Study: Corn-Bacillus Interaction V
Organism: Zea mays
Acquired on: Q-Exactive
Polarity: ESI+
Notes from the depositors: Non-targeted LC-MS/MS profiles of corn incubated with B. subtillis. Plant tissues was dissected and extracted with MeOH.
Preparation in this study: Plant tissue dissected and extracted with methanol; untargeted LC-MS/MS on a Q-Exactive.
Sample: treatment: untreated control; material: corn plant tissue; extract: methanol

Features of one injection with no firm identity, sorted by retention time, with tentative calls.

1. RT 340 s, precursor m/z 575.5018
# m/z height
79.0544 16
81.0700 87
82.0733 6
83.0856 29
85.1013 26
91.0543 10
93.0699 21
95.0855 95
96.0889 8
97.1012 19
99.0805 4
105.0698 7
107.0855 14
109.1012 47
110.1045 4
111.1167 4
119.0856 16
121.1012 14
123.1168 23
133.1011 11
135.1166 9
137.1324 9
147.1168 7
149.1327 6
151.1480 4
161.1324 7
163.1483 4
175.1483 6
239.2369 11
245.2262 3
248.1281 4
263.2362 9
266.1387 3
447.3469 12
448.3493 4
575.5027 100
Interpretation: Ranked ion formulas (unconfirmed): C37H67O4+ 0.68. Under C37H67O4+: fragments: 447.3469 C28H47O4+, 263.2362 C18H31O+, 239.2369 C16H31O+, 175.1483 C13H19+, 163.1483 C12H19+, 161.1324 C12H17+, 149.1327 C11H17+, 147.1168 C11H15+, 137.1324 C10H17+, 135.1166 C10H15+, 133.1011 C10H13+, 123.1168 C9H15+, 121.1012 C9H13+, 119.0856 C9H11+, 111.1167 C8H15+, 109.1012 C8H13+, 107.0855 C8H11+, 105.0698 C8H9+, 97.1012 C7H13+, 95.0855 C7H11+, 93.0699 C7H9+, 91.0543 C7H7+, 85.1013 C6H13+, 83.0856 C6H11+, 81.0700 C6H9+, 79.0544 C6H7+. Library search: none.

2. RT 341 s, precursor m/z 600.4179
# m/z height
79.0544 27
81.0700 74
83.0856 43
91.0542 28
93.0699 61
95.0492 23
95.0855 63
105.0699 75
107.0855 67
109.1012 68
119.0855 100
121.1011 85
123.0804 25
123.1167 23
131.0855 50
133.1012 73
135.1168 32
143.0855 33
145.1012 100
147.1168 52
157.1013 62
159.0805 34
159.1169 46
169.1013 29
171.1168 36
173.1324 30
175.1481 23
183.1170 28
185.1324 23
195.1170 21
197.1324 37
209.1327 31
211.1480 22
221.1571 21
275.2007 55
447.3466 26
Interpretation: Low-mass fragments fit 173.1324 C13H17+, 171.1168 C13H15+, 169.1013 C13H13+, 159.1169 C12H15+, 157.1013 C12H13+, 147.1168 C11H15+, 145.1012 C11H13+, 143.0855 C11H11+, 135.1168 C10H15+, 133.1012 C10H13+, 131.0855 C10H11+, 123.1167 C9H15+, 121.1011 C9H13+, 119.0855 C9H11+, 109.1012 C8H13+, 107.0855 C8H11+, 105.0699 C8H9+, 95.0855 C7H11+, 93.0699 C7H9+, 91.0542 C7H7+, 83.0856 C6H11+, 81.0700 C6H9+, 79.0544 C6H7+. Ranked ion formulas (unconfirmed): C36H59NO4P+ 0.16. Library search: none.

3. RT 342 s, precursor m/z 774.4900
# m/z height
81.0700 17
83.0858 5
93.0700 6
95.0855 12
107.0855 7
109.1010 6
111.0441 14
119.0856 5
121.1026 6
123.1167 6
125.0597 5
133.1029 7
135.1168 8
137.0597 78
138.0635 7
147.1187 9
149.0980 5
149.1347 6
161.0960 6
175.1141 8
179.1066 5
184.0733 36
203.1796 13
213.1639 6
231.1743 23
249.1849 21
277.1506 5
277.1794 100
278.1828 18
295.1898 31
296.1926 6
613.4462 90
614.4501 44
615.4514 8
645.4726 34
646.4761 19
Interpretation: Low-mass fragments fit 135.1168 C10H15+, 123.1167 C9H15+, 119.0856 C9H11+, 109.1010 C8H13+, 107.0855 C8H11+, 95.0855 C7H11+, 93.0700 C7H9+, 81.0700 C6H9+. No formula scored well. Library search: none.

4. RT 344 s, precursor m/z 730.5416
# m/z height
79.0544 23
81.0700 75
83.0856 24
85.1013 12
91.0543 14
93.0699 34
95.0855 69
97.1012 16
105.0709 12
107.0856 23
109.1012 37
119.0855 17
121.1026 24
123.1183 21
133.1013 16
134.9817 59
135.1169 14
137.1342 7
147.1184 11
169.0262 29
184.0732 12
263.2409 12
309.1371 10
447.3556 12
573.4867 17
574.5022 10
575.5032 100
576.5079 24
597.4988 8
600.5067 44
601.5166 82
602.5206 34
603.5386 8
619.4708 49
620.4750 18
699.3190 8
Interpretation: C40H77NO8P+; most likely C40H76NO8P as [M+H]+. No structure assigned. Class: Glycerophospholipids. This scan alone may not settle the call.
Assigned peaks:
79.0544 C6H7+
81.0700 C6H9+
83.0856 C6H11+
85.1013 C6H13+
91.0543 C7H7+
93.0699 C7H9+
95.0855 C7H11+
97.1012 C7H13+
105.0709 C8H9+
107.0856 C8H11+
109.1012 C8H13+
119.0855 C9H11+
133.1013 C10H13+
135.1169 C10H15+
169.0262 C4H10O5P+
184.0732 C5H15NO4P+
573.4867 C37H65O4+
575.5032 C37H67O4+
597.4988 C36H70O4P+
601.5166 C39H69O4+
603.5386 C39H71O4+
619.4708 C34H68O7P+
Structure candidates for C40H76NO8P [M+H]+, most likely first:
9% PE-NMe(18:2(9Z,12Z)/16:0), CCCCCC=CCC=CCCCCCCCC(=O)OCC(COP(=O)(O)OCCNC)OC(=O)CCCCCCCCCCCCCCC
5% PE-NMe(16:0/18:2(9Z,12Z)), CCCCCC=CCC=CCCCCCCCC(=O)OC(COC(=O)CCCCCCCCCCCCCCC)COP(=O)(O)OCCNC
86% none of these

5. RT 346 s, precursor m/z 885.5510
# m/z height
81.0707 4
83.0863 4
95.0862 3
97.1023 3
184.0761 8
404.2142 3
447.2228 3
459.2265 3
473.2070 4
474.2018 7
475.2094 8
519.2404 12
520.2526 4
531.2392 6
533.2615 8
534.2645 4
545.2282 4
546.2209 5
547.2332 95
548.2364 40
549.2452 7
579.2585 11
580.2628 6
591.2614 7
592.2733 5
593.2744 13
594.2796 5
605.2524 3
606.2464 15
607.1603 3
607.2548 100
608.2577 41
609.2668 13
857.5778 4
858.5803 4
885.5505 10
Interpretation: C55H73N4O6+; most likely C55H72N4O6 as [M+H]+. No structure assigned. Class: Tetrapyrroles and derivatives.
Assigned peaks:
184.0761 C12H10NO+
473.2070 C28H29N2O5+
474.2018 C27H28N3O5+
475.2094 C29H31O6+
519.2404 C32H31N4O3+
531.2392 C33H31N4O3+
533.2615 C31H37N2O6+
534.2645 C35H36NO4+
547.2332 C33H31N4O4+
579.2585 C34H35N4O5+
591.2614 C35H35N4O5+
592.2733 C37H38NO6+
593.2744 C35H37N4O5+
606.2464 C35H34N4O6+•
607.2548 C35H35N4O6+
885.5505 C55H73N4O6+ precursor
Structure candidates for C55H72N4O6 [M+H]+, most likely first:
30% C=CC1=C(C)C2=NC1=CC1=NC(=C(CC)C1=CO)C=c1[nH]c3c(c1C)C(=O)C(C(=O)OC)C=3C1=NC(=C2)C(C)C1CCC(=O)OCC=C(C)CCCC(C)CCCC(C)CCCC(C)C
7% C=CC1=C(C)C2=NC1=CC1=NC(=CC3=NC4=C(C5=NC(=C2)C(C)C5CCC(=O)OCC=C(C)CCCC(C)CCCC(C)CCCC(C)C)C(O)(C(=O)OC)C(=O)C4=C3C)C(CC)=C1C
4% C=CC1=C2C=C3N=C(C=c4[nH]c5c(c4C)C(=O)C(C(=O)OC)C=5C4=NC(=CC(=N2)C1=CO)C(C)C4CCC(=O)OCC=C(C)CCCC(C)CCCC(C)CCCC(C)C)C(CC)=C3C
59% none of these

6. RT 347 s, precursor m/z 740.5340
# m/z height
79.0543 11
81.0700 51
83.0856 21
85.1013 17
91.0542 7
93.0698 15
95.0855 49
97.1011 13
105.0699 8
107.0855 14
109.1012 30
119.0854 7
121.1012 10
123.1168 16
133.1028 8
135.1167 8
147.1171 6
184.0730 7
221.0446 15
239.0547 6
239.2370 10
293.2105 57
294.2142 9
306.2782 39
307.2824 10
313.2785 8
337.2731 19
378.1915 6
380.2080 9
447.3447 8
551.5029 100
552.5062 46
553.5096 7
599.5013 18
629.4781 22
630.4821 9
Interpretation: Low-mass fragments fit 147.1171 C11H15+, 135.1167 C10H15+, 123.1168 C9H15+, 121.1012 C9H13+, 119.0854 C9H11+, 109.1012 C8H13+, 107.0855 C8H11+, 105.0699 C8H9+, 97.1011 C7H13+, 95.0855 C7H11+, 93.0698 C7H9+, 91.0542 C7H7+, 85.1013 C6H13+, 83.0856 C6H11+, 81.0700 C6H9+, 79.0543 C6H7+. Ranked ion formulas (unconfirmed): C41H74NO10+ 0.18. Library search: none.

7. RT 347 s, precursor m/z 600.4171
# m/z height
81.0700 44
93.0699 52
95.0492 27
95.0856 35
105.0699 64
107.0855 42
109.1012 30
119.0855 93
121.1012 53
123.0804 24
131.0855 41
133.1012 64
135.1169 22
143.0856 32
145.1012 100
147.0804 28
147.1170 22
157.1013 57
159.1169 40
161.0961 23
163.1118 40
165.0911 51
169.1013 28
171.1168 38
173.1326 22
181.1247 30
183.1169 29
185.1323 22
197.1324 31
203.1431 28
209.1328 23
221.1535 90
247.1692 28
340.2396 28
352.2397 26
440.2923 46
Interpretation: Low-mass fragments fit 173.1326 C13H17+, 171.1168 C13H15+, 169.1013 C13H13+, 159.1169 C12H15+, 157.1013 C12H13+, 147.1170 C11H15+, 145.1012 C11H13+, 143.0856 C11H11+, 135.1169 C10H15+, 133.1012 C10H13+, 131.0855 C10H11+, 121.1012 C9H13+, 119.0855 C9H11+, 109.1012 C8H13+, 107.0855 C8H11+, 105.0699 C8H9+, 95.0856 C7H11+, 93.0699 C7H9+, 81.0700 C6H9+. Ranked ion formulas (unconfirmed): C36H59NO4P+ 0.13. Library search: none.

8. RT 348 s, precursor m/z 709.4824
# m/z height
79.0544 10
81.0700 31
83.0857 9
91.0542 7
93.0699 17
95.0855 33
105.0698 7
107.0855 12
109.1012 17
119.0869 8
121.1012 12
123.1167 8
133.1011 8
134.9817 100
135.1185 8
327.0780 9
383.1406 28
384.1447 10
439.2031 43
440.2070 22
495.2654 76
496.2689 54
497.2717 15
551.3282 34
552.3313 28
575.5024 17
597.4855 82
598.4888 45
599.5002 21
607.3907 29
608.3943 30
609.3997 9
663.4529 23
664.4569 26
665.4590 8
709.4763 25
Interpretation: Ion formula probably C38H71NaO8P+. This scan alone may not settle the call.
Assigned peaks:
79.0544 C6H7+
81.0700 C6H9+
83.0857 C6H11+
91.0542 C7H7+
93.0699 C7H9+
95.0855 C7H11+
105.0698 C8H9+
107.0855 C8H11+
109.1012 C8H13+
121.1012 C9H13+
123.1167 C9H15+
133.1011 C10H13+
134.9817 CH5NaO4P+
599.5002 C37H68NaO4+
709.4763 C38H71NaO8P+ precursor
Structure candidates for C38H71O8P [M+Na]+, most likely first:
6% CCCCCC=CCC=CCCCCCCCC(=O)OC(COC(=O)CCCCCCCCCCCCCCC)COP(=O)(O)OC
3% CCCC=CCC=CCCCCCCCC(=O)OC(COC(=O)CCCCCCCCCCCCCCCCC)COP(=O)(O)OC
3% CCCCCCC=CCC=CCCCCCCCC(=O)OC(COC(=O)CCCCCCCCCCCCCC)COP(=O)(O)OC
88% none of these

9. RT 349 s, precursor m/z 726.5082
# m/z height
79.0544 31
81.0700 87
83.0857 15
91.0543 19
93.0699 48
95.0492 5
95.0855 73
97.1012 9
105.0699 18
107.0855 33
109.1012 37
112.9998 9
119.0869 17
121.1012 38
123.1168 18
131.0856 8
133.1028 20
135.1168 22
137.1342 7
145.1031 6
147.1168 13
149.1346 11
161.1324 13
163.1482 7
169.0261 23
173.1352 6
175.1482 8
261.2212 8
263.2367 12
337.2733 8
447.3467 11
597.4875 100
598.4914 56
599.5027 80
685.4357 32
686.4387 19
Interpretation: Ion formula probably C38H74NNaO8P+. This ion alone may not settle the call.
Assigned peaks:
79.0544 C6H7+
81.0700 C6H9+
83.0857 C6H11+
91.0543 C7H7+
93.0699 C7H9+
95.0492 C6H7O+
95.0855 C7H11+
97.1012 C7H13+
105.0699 C8H9+
107.0855 C8H11+
109.1012 C8H13+
121.1012 C9H13+
123.1168 C9H15+
131.0856 C10H11+
135.1168 C10H15+
147.1168 C11H15+
161.1324 C12H17+
163.1482 C12H19+
175.1482 C13H19+
261.2212 C18H29O+
263.2367 C18H31O+
598.4914 C33H70NNaO4P+
599.5027 C37H68NaO4+

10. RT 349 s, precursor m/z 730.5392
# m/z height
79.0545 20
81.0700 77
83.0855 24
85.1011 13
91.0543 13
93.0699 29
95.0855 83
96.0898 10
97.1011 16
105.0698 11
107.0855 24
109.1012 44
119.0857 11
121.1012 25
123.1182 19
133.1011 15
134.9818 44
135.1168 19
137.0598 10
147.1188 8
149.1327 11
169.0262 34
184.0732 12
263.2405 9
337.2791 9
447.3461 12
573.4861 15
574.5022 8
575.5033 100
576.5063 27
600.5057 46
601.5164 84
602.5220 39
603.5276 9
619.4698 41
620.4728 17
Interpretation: C40H77NO8P+; most likely C40H76NO8P as [M+H]+. No structure assigned. Class: Glycerophospholipids. This scan alone may not settle the call.
Assigned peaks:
79.0545 C6H7+
81.0700 C6H9+
83.0855 C6H11+
85.1011 C6H13+
91.0543 C7H7+
93.0699 C7H9+
95.0855 C7H11+
97.1011 C7H13+
105.0698 C8H9+
107.0855 C8H11+
109.1012 C8H13+
119.0857 C9H11+
121.1012 C9H13+
133.1011 C10H13+
135.1168 C10H15+
137.0598 C8H9O2+
149.1327 C11H17+
169.0262 C4H10O5P+
184.0732 C5H15NO4P+
447.3461 C28H47O4+
573.4861 C37H65O4+
575.5033 C37H67O4+
601.5164 C39H69O4+
619.4698 C34H68O7P+
Structure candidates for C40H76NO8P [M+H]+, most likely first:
9% PE-NMe(18:2(9Z,12Z)/16:0), CCCCCC=CCC=CCCCCCCCC(=O)OCC(COP(=O)(O)OCCNC)OC(=O)CCCCCCCCCCCCCCC
5% PE-NMe(16:0/18:2(9Z,12Z)), CCCCCC=CCC=CCCCCCCCC(=O)OC(COC(=O)CCCCCCCCCCCCCCC)COP(=O)(O)OCCNC
86% none of these

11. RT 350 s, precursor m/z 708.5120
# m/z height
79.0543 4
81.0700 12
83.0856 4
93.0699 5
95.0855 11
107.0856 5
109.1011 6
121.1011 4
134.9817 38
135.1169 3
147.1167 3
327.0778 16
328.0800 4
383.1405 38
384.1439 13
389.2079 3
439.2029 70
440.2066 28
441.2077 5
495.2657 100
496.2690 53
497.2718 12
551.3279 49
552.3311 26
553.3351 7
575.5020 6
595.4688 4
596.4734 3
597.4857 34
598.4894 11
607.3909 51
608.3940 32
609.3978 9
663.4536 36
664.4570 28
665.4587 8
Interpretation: Mass differences fit C2H7N to 663.4536. Low-mass fragments fit 109.1011 C8H13+, 95.0855 C7H11+, 81.0700 C6H9+. No formula scored well. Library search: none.

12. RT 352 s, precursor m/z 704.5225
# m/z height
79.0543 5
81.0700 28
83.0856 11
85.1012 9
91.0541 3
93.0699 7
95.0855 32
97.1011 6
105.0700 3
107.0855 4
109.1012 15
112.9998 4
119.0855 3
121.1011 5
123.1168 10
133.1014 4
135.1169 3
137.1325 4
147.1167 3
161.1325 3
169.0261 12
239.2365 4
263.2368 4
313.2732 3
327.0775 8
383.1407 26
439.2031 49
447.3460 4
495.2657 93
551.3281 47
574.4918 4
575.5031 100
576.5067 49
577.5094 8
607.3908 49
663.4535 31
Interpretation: Tentatively CCCCC=CCC=CCCCCCCCC(=O)OC(COC(=O)CCCCCCCCCCCCCCCC)COP(=O)(O)OC or a related isomer (C38H71O8P, [M+NH4]+).

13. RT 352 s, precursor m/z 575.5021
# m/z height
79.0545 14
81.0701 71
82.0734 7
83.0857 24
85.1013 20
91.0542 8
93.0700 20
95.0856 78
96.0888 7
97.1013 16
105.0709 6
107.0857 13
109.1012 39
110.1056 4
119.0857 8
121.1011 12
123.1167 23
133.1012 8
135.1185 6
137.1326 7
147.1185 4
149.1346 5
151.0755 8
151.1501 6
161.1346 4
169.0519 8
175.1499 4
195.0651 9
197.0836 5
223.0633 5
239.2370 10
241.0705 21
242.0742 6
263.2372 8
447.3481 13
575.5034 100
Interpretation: C37H67O4+; most likely C37H68O5 as [M+H-H2O]+. No structure assigned. Class: Glycerolipids.
Assigned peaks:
79.0545 C6H7+
81.0701 C6H9+
83.0857 C6H11+
85.1013 C6H13+
91.0542 C7H7+
93.0700 C7H9+
95.0856 C7H11+
97.1013 C7H13+
105.0709 C8H9+
107.0857 C8H11+
109.1012 C8H13+
119.0857 C9H11+
121.1011 C9H13+
123.1167 C9H15+
133.1012 C10H13+
137.1326 C10H17+
151.0755 C9H11O2+
195.0651 C10H11O4+
239.2370 C16H31O+
263.2372 C18H31O+
447.3481 C28H47O4+
575.5034 C37H67O4+ precursor

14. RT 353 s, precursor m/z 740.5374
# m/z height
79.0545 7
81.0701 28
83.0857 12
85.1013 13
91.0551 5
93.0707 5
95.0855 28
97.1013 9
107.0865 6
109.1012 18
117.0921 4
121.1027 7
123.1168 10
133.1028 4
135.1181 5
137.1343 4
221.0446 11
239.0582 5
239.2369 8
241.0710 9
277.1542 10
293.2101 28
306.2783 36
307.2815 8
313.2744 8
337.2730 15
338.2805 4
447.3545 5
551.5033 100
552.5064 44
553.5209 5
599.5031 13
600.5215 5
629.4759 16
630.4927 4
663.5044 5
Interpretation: Low-mass fragments fit 123.1168 C9H15+, 109.1012 C8H13+, 107.0865 C8H11+, 97.1013 C7H13+, 95.0855 C7H11+, 93.0707 C7H9+, 85.1013 C6H13+, 83.0857 C6H11+, 81.0701 C6H9+, 79.0545 C6H7+. No formula scored well. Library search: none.

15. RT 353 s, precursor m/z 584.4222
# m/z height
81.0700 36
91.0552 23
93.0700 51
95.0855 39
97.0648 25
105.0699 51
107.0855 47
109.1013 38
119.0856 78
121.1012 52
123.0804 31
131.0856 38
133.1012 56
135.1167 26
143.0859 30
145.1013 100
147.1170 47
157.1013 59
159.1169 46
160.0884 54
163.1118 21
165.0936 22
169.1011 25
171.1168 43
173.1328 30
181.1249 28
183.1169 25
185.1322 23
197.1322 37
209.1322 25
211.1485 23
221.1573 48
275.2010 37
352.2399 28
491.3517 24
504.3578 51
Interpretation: Low-mass fragments fit 173.1328 C13H17+, 171.1168 C13H15+, 169.1011 C13H13+, 159.1169 C12H15+, 157.1013 C12H13+, 147.1170 C11H15+, 145.1013 C11H13+, 143.0859 C11H11+, 135.1167 C10H15+, 133.1012 C10H13+, 131.0856 C10H11+, 121.1012 C9H13+, 119.0856 C9H11+, 109.1013 C8H13+, 107.0855 C8H11+, 105.0699 C8H9+, 95.0855 C7H11+, 93.0700 C7H9+, 91.0552 C7H7+, 81.0700 C6H9+. No formula scored well. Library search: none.

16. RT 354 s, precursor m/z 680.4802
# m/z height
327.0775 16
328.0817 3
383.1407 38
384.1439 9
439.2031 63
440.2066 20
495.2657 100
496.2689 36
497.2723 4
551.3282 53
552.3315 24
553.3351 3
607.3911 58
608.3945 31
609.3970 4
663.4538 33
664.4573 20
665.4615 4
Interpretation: [M+NH4]+ of C42H63O4P, probably Tris(2,4-di-tert-butylphenyl)phosphate, CC(C)(C)c1ccc(OP(=O)(Oc2ccc(C(C)(C)C)cc2C(C)(C)C)Oc2ccc(C(C)(C)C)cc2C(C)(C)C)c(C(C)(C)C)c1. Class: Organic phosphoric acids and derivatives.
Assigned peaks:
327.0775 C18H16O4P+
383.1407 C22H24O4P+
439.2031 C26H32O4P+
495.2657 C30H40O4P+
551.3282 C34H48O4P+
607.3911 C38H56O4P+
663.4538 C42H64O4P+
Structure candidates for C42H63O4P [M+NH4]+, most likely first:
86% Tris(2,4-di-tert-butylphenyl)phosphate, CC(C)(C)c1ccc(OP(=O)(Oc2ccc(C(C)(C)C)cc2C(C)(C)C)Oc2ccc(C(C)(C)C)cc2C(C)(C)C)c(C(C)(C)C)c1
14% none of these
